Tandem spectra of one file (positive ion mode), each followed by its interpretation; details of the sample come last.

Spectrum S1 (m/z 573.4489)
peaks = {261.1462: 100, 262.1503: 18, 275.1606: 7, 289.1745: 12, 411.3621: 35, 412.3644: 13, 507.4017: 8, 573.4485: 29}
Best ion formula, uncertain: C36H61O5+. A better scan would help confirm this. It comes off at 9.2 min.

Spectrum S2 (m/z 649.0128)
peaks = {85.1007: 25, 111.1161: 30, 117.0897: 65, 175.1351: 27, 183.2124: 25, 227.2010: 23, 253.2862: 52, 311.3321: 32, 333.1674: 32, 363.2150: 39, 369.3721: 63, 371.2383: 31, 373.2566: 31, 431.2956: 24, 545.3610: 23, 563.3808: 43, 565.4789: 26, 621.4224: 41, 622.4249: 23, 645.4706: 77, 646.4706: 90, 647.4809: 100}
Small ions: 111.1161 C8H15+, 85.1007 C6H13+. No formula scored well. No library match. It comes off at 9.3 min.

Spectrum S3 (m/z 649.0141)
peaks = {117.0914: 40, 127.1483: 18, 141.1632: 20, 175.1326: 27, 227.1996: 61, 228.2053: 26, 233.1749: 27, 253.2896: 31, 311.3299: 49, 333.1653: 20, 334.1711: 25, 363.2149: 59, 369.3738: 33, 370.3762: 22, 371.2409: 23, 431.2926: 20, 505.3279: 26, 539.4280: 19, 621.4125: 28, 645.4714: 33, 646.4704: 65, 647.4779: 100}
Small ions: 141.1632 C10H21+, 127.1483 C9H19+, 117.0914 C6H13O2+. No formula scored well. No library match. It comes off at 9.3 min.

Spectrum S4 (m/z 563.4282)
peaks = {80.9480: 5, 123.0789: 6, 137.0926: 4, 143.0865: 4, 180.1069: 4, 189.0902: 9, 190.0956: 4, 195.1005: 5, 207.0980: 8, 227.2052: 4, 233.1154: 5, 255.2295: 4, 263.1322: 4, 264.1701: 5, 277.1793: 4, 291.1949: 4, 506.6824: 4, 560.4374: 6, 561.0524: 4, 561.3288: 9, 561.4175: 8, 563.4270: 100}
Best ion formula, uncertain: C32H60NaO6+. A better scan would help confirm this. It comes off at 9.3 min.

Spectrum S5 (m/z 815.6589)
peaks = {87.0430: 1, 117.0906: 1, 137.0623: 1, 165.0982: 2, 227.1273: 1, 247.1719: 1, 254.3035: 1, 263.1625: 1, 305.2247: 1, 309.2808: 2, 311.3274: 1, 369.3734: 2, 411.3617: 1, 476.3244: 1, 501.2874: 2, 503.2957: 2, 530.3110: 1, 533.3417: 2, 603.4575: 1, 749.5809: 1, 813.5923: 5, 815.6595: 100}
Best ion formula, uncertain: C45H92NaO10+. This ion alone may not settle the call. It comes off at 9.3 min.

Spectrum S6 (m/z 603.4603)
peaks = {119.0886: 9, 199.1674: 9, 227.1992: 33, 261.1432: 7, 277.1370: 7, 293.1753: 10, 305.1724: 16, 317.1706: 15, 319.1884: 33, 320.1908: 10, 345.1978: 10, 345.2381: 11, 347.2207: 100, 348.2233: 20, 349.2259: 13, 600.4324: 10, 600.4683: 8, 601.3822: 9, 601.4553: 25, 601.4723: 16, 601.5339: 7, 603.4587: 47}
Best ion formula, uncertain: C37H63O6+. It comes off at 9.3 min.

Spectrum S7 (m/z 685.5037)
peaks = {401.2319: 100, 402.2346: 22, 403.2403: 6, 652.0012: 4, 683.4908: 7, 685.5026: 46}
Best ion formula, uncertain: C40H70NaO7+. It comes off at 9.4 min.
Annotated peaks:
  401.2319 = C22H34NaO5+
  685.5026 = C40H70NaO7+ (precursor)

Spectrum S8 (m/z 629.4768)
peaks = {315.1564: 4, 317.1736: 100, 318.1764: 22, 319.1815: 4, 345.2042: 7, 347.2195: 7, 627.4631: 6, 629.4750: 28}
Best ion formula, uncertain: C37H66NaO6+. This ion alone may not settle the call. It comes off at 9.4 min.
Annotated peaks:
  315.1564 = C17H24NaO4+
  629.4750 = C37H66NaO6+ (precursor)

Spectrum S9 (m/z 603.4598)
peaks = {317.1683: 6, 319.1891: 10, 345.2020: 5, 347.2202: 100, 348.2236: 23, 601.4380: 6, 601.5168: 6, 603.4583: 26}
Best ion formula, uncertain: C37H63O6+. A better scan would help confirm this. It comes off at 9.4 min.
Annotated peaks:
  319.1891 = C19H27O4+
  347.2202 = C21H31O4+
  603.4583 = C37H63O6+ (precursor)

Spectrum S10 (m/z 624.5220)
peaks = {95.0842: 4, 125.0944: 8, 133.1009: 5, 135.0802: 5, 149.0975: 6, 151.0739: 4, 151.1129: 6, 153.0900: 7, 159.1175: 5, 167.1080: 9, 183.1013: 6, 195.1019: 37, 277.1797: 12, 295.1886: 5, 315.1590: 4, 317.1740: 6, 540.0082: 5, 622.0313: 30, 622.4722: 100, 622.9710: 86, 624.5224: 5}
Best ion formula, uncertain: C37H70NO6+. A better scan would help confirm this. Much of the strong signal is not assigned to this ion. It comes off at 9.4 min.

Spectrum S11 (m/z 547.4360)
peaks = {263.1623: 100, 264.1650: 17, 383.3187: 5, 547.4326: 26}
Best ion formula, uncertain: C32H60NaO5+. It comes off at 9.5 min.
Annotated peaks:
  263.1623 = C14H24NaO3+
  547.4326 = C32H60NaO5+ (precursor)

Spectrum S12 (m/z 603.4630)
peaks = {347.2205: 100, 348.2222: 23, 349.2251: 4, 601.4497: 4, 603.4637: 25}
Best ion formula, uncertain: C37H63O6+. A better scan would help confirm this. It comes off at 9.5 min.
Annotated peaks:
  347.2205 = C21H31O4+
  603.4637 = C37H63O6+ (precursor)

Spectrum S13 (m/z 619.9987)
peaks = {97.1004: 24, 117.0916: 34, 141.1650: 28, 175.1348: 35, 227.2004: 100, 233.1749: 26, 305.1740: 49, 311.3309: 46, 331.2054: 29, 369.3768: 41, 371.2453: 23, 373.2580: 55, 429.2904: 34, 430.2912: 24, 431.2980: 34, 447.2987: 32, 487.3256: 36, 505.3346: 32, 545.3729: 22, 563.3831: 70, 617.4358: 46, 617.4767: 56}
Small ions: 117.0916 C6H13O2+, 97.1004 C7H13+. No formula scored well. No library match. It comes off at 9.5 min.

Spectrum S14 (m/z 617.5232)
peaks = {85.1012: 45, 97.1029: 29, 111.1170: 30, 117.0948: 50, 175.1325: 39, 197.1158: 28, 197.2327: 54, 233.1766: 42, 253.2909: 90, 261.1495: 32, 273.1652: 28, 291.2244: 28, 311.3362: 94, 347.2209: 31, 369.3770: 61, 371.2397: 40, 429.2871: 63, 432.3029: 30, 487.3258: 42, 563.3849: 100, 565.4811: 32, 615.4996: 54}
Small ions: 111.1170 C8H15+, 85.1012 C6H13+. No formula scored well. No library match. It comes off at 9.9 min.

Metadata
Organism or sample type: Homo sapiens
MS platform: maXis
Study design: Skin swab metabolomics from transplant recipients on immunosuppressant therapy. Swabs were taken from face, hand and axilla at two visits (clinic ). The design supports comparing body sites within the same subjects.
Extract: methanol 100%
Time: clinic visit
Side: Left
Material: hand skin swab
Clinical group: transplant recipients, chronic illness
Treatment: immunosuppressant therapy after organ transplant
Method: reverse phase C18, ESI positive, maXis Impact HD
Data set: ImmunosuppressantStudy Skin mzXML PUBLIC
